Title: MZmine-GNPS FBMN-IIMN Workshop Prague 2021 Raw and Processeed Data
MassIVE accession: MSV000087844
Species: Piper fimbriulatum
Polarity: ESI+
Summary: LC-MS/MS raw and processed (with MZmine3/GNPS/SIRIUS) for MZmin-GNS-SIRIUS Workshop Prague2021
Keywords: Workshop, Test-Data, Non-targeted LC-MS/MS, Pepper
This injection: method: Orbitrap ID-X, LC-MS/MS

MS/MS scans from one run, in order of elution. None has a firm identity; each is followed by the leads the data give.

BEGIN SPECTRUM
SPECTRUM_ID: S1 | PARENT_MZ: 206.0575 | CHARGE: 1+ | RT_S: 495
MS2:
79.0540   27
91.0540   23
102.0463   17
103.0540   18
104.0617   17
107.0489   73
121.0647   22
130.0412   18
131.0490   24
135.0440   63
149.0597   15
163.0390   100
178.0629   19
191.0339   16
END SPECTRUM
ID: Reads as calcium adduct ion (CaC5H14N2O4+). (p = 0.56)

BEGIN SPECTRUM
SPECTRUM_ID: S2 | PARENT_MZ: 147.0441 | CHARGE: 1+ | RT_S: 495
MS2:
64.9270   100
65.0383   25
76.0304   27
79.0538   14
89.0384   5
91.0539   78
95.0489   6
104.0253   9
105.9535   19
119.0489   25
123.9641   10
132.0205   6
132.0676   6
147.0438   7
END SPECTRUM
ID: Ion formula C9H7O2+; adduct and structure open. (p = 1.00).
Annotated peaks: 147.0438 C9H7O2+ precursor | 119.0489 C8H7O+ | 91.0539 C7H7+ | 89.0384 C7H5+ | 76.0304 C6H4+• | 65.0383 C5H5+

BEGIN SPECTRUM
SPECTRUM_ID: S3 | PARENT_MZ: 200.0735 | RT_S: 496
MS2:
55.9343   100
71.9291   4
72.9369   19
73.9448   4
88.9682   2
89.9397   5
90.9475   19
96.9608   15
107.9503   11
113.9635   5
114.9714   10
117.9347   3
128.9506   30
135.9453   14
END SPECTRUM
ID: Reads as iron adduct ion (FeC8H18NO+). (p = 0.92)

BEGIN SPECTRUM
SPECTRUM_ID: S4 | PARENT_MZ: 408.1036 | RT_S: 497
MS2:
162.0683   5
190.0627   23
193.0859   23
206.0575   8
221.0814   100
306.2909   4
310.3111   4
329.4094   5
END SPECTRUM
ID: Ion C20H23ClNO4S+, likely [M+H]+ of C20H22ClNO4S; structure open. Class: Cinnamic acids and derivatives. (p = 0.86).
Annotated peaks: 206.0575 C8H13ClNO3+ | 193.0859 C11H13O3+ | 190.0627 C8H13ClNO2+ | 162.0683 C7H13ClNO+
Candidates for C20H22ClNO4S [M+H]+, with the chance of each: COc1cc(C=CC(=O)NCCSc2ccc(Cl)cc2)cc(OC)c1OC (in silico): 13% | not listed: 87%

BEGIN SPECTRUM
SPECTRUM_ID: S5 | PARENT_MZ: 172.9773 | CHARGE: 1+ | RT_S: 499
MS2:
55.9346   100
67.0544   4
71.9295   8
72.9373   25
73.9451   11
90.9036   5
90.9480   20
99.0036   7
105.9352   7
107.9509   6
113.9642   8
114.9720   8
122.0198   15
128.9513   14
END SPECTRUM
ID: Reads as inorganic or metal-containing ion. (p = 0.80)

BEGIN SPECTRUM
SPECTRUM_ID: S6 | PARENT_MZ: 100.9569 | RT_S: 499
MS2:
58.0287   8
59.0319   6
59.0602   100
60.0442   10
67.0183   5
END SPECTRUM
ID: Not annotated.

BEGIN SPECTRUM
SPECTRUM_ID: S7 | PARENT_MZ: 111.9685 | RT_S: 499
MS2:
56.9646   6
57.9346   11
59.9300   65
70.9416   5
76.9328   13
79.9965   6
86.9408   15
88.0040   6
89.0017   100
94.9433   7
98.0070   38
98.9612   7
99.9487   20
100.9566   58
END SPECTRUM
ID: Reads as inorganic or metal-containing ion. (p = 0.80)

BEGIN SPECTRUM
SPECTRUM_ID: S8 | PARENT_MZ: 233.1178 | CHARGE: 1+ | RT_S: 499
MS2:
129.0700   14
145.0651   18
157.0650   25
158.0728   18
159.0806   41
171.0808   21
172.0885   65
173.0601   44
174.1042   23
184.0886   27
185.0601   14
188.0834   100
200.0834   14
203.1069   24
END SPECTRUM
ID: Ion C14H17O3+, likely [M+H]+ of C14H16O3; structure open. (p = 0.71).
Annotated peaks: 203.1069 C13H15O2+ | 200.0834 C13H12O2+• | 188.0834 C12H12O2+• | 185.0601 C12H9O2+ | 184.0886 C13H12O+• | 174.1042 C12H14O+• | 173.0601 C11H9O2+ | 172.0885 C12H12O+• | 171.0808 C12H11O+ | 159.0806 C11H11O+ | 158.0728 C11H10O+• | 157.0650 C11H9O+ | 145.0651 C10H9O+ | 129.0700 C10H9+

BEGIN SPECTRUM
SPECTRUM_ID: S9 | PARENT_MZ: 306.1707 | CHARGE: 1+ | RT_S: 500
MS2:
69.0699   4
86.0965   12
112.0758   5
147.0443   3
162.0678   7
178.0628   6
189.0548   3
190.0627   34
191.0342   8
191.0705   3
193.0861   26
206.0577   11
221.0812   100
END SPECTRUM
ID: Tentatively 1-piperidin-1-yl-3-(3,4,5-trimethoxyphenyl)prop-2-en-1-one, COc1cc(C=CC(=O)N2CCCCC2)cc(OC)c1OC (C17H23NO4, [M+H]+). Class: Cinnamic acids and derivatives. (p = 0.67).
Annotated peaks: 221.0812 C12H13O4+ | 206.0577 C11H10O4+• | 193.0861 C11H13O3+ | 191.0342 C10H7O4+ | 190.0627 C11H10O3+• | 112.0758 C6H10NO+ | 86.0965 C5H12N+ | 69.0699 C5H9+
Candidates for C17H23NO4 [M+H]+, with the chance of each: 1-piperidin-1-yl-3-(3,4,5-trimethoxyphenyl)prop-2-en-1-one, COc1cc(C=CC(=O)N2CCCCC2)cc(OC)c1OC: 67% | not listed: 33%

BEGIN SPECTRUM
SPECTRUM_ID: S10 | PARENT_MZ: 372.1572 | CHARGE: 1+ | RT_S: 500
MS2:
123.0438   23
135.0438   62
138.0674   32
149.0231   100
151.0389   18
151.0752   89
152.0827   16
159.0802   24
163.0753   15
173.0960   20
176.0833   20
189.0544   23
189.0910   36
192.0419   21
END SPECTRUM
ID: Reads as calcium adduct ion (CaC15H28N2O6+). (p = 0.60)

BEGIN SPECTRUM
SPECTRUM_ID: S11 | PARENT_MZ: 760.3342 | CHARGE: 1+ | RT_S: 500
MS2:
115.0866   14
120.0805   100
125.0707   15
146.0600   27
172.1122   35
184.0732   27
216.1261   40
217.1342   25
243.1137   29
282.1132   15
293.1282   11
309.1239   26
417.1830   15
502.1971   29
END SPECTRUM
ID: Fragments with one fitting formula: 172.1122 C12H14N+, 125.0707 C6H9N2O+, 120.0805 C8H10N+, 115.0866 C5H11N2O+. Possible markers: 120.0805 (phenylalanine immonium).

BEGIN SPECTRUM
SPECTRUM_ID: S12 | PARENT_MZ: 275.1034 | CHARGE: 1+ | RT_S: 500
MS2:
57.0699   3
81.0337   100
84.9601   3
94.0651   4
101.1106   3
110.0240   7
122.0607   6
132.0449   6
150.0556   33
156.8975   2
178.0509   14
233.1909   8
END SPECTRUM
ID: Fragments with one fitting formula: 110.0240 C5H4NO2+, 81.0337 C5H5O+.

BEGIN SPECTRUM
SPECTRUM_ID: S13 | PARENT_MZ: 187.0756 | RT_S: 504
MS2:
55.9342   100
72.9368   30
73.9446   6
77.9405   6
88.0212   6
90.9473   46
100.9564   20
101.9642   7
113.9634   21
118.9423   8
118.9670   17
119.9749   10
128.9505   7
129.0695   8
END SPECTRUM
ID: Ion formula C12H11O2+; adduct and structure open. Possibly formed in the source. Much of the strong signal is not assigned to this ion.

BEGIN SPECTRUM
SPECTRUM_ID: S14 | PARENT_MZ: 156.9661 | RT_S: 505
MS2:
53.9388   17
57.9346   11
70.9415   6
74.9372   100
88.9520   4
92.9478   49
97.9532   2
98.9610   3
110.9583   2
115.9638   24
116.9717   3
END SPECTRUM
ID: Reads as inorganic or metal-containing ion. (p = 0.80)

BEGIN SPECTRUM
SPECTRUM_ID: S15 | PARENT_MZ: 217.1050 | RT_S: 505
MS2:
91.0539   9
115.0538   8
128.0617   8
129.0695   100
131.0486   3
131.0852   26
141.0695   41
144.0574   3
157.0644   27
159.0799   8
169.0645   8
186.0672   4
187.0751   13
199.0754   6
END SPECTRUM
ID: Ion formula C8H18NaO5+; adduct and structure open. Another ion of the same compound would help confirm this. Much of the strong signal is not assigned to this ion.

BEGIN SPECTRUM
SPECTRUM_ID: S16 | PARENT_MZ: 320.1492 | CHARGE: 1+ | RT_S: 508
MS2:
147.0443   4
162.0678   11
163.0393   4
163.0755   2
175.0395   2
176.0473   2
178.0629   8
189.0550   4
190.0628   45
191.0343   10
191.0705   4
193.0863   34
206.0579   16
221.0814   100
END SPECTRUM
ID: Ion formula C17H22NO5+; adduct and structure open.

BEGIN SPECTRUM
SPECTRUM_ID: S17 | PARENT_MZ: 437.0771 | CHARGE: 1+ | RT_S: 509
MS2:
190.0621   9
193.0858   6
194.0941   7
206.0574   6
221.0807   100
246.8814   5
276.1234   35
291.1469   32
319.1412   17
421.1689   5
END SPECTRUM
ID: Reads as siloxane background ion. (p = 0.95)

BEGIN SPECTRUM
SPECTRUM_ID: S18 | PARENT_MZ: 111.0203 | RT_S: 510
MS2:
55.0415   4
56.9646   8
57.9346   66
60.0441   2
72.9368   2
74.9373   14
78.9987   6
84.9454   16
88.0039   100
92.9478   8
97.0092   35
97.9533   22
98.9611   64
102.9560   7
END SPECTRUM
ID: Reads as inorganic or metal-containing ion. (p = 0.80)

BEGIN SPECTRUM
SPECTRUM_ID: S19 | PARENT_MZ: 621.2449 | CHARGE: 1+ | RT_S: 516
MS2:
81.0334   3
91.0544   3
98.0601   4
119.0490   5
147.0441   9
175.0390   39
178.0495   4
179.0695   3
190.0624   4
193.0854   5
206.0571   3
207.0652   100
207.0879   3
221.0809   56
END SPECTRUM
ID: Formula candidates: C33H37N2O10+ (88% of fragment height).

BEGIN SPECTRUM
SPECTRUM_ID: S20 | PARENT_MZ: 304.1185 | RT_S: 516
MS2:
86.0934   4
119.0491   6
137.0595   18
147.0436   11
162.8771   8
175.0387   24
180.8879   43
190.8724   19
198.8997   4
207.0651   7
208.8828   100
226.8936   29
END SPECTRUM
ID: Ion formula probably C16H18NO5+. Much of the strong signal is not assigned to this ion.

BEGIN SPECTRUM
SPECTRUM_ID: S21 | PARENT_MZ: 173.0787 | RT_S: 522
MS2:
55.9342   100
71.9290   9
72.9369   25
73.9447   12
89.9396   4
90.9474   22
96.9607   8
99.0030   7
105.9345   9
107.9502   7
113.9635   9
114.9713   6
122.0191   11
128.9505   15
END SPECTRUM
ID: Reads as inorganic or metal-containing ion. (p = 0.80)

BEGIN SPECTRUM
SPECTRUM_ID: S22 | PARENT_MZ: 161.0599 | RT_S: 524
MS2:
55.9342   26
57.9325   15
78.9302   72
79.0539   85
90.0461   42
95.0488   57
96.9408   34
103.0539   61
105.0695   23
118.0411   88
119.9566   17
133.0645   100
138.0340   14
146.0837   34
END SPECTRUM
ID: Tentatively 4-Methoxycinnamic acid, COc1ccc(C=CC(=O)O)cc1 (C10H10O3, [M+H-H2O]+). Class: Cinnamic acids and derivatives. (p = 0.57).
Annotated peaks: 133.0645 C9H9O+ | 118.0411 C8H6O+• | 105.0695 C8H9+ | 103.0539 C8H7+ | 95.0488 C6H7O+ | 90.0461 C7H6+• | 79.0539 C6H7+
Candidates for C10H10O3 [M+H-H2O]+, with the chance of each: 4-Methoxycinnamic acid, COc1ccc(C=CC(=O)O)cc1: 57% | 2-Methoxycinnamic acid, COc1ccccc1C=CC(=O)O: 10% | 3-Methoxycinnamic acid, COc1cccc(C=CC(=O)O)c1: 9% | 3-hydroxy-5-methoxy-2,3-dihydroinden-1-one, COc1ccc2c(c1)C(O)CC2=O: 4% | not listed: 20%

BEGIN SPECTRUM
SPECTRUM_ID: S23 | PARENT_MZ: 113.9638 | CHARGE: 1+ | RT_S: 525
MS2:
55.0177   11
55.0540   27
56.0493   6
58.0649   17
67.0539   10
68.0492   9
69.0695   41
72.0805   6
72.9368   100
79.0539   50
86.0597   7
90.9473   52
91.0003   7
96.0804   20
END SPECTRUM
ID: Not annotated.

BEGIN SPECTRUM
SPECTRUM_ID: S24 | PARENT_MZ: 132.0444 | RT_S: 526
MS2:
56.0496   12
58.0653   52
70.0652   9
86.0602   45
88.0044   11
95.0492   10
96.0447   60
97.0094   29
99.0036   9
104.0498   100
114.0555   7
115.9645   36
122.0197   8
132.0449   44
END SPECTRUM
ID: Ion formula C8H6NO+; adduct and structure open.

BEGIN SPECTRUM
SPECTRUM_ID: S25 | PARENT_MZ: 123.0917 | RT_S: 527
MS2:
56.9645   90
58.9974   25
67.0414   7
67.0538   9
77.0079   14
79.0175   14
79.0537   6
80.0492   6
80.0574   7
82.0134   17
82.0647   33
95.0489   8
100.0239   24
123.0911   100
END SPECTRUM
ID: Ion formula probably C7H11N2+. This spectrum alone may not be enough to confirm it. Much of the strong signal is not assigned to this ion.

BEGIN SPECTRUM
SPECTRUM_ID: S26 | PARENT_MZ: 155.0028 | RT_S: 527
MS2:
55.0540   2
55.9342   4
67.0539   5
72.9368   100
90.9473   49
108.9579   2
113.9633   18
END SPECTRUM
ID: Reads as inorganic or metal-containing ion. (p = 0.80)

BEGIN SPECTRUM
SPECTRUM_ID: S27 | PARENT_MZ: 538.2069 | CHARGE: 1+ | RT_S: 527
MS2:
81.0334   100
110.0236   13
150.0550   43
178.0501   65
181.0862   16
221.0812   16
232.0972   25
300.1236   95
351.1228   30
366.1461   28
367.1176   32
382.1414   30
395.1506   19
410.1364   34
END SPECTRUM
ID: Fragments with one fitting formula: 110.0236 C5H4NO2+, 81.0334 C5H5O+.

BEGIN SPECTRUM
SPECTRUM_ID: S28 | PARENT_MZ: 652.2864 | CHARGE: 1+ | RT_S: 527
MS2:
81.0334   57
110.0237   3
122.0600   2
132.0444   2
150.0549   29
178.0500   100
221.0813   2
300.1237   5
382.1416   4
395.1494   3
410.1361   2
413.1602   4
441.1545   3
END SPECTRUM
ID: Likely Piperlongumine, COc1cc(C=CC(=O)N2CCC=CC2=O)cc(OC)c1OC (C17H19NO5, [2M+NH4]+). Class: Cinnamic acids and derivatives. Another ion of the same compound would help confirm this. (p = 0.81).
Annotated peaks: 178.0500 C9H8NO3+ | 150.0549 C8H8NO2+ (*C=CC(=O)N1CCC=CC1=O) | 81.0334 C5H5O+

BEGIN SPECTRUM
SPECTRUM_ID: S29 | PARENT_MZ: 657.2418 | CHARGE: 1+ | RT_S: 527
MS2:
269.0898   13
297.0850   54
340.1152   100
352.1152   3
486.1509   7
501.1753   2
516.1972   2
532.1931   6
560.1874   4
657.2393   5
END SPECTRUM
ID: Ion formula probably C34H38N2NaO10+. (p = 0.69).
Annotated peaks: 657.2393 C34H38N2NaO10+ precursor | 532.1931 C28H31NNaO8+ | 486.1509 C26H25NNaO7+ | 340.1152 C17H19NNaO5+ | 269.0898 C13H14N2NaO3+
